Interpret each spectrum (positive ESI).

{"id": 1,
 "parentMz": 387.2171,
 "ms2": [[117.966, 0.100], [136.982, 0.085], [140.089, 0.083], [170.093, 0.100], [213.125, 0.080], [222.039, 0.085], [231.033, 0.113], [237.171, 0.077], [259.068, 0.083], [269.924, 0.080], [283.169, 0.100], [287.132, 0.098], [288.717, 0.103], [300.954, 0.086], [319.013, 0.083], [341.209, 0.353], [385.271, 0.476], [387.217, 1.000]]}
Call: Best ion formula, uncertain: C23H31O5+. This scan alone may not settle the call. Elutes at 822 s.

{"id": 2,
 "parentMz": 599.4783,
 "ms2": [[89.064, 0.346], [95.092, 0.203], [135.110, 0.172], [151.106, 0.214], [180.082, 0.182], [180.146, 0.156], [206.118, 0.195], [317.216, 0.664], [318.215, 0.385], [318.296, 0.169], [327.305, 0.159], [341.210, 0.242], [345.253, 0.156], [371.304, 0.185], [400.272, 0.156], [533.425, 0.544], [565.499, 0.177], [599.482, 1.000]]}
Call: Low-mass fragments fit 151.106 C5H15N2O3+. Elutes at 610 s.

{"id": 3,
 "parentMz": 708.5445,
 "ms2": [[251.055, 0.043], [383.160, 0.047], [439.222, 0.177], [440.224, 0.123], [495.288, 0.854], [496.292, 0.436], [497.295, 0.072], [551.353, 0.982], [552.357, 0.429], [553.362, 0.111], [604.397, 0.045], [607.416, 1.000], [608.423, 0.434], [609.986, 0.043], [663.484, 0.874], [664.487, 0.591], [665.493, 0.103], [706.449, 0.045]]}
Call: Mass differences fit C2H7N to 663.484. Tentative formulas, best first: C41H74NO8+ (89% of fragment height). Elutes at 659 s.

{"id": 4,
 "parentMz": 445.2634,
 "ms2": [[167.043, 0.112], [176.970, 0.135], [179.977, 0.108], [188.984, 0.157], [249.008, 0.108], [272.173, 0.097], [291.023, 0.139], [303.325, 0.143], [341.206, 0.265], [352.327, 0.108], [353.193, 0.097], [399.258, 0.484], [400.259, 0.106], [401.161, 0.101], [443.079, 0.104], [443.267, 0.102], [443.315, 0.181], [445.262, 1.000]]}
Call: Mass differences fit CH2O2 to 399.258. Elutes at 800 s.

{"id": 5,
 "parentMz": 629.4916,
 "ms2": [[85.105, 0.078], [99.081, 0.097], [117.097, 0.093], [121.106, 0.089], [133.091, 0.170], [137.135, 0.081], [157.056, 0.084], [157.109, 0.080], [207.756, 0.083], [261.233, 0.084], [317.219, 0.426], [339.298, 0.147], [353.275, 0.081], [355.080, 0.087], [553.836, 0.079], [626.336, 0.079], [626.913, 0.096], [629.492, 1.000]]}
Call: No confident match or formula. Elutes at 611 s.

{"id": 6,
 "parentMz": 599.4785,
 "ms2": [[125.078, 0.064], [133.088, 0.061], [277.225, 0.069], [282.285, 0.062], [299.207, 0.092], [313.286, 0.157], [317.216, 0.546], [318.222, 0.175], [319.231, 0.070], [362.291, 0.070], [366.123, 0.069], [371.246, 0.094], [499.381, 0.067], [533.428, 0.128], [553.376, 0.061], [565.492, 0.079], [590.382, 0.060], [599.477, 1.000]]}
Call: Mass differences fit H2S to 565.492. Elutes at 613 s.

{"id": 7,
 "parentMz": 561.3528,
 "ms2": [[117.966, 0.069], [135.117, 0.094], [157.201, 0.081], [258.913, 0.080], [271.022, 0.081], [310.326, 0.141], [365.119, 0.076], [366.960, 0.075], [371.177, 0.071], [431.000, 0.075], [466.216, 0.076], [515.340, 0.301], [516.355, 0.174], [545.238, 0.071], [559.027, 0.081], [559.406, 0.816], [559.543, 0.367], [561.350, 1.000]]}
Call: Low-mass fragments fit 135.117 C10H15+. Elutes at 766 s.

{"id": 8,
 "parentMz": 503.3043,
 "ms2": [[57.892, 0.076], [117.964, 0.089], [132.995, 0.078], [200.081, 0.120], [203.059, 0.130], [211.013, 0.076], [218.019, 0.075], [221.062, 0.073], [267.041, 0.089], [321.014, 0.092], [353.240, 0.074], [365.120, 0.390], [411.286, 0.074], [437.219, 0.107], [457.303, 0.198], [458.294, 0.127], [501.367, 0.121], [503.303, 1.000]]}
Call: Not annotated. Elutes at 762 s.

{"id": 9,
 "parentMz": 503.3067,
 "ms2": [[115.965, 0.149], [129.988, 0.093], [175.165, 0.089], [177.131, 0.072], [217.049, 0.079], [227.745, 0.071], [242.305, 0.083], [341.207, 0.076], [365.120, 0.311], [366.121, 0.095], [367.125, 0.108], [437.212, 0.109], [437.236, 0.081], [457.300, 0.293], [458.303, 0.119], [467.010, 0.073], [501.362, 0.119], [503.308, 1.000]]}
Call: Mass differences fit CH2O2 to 457.300. Elutes at 825 s.

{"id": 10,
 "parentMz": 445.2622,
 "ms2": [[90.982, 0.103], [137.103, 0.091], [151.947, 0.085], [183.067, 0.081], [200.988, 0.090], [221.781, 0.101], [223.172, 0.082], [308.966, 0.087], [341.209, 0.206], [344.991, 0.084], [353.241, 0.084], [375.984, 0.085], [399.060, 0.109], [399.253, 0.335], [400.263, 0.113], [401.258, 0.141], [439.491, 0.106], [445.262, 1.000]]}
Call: Mass differences fit CH2O2 to 399.253. Elutes at 767 s.

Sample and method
Sample origin: Homo sapiens
Instrument: maXis
Study design: Human breast milk was extracted with different solvents (methanol and ethanol at 50% and 80%) to compare extraction efficiency. Samples were analysed by C18 reversed-phase UHPLC-MS/MS in positive mode.
Material: breast milk
Extract: 80% ethanol
Method: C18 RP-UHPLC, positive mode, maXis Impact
Study: Breast Milk metabolomics - Solvent Screen - take 2
Tags: human samples, breast milk
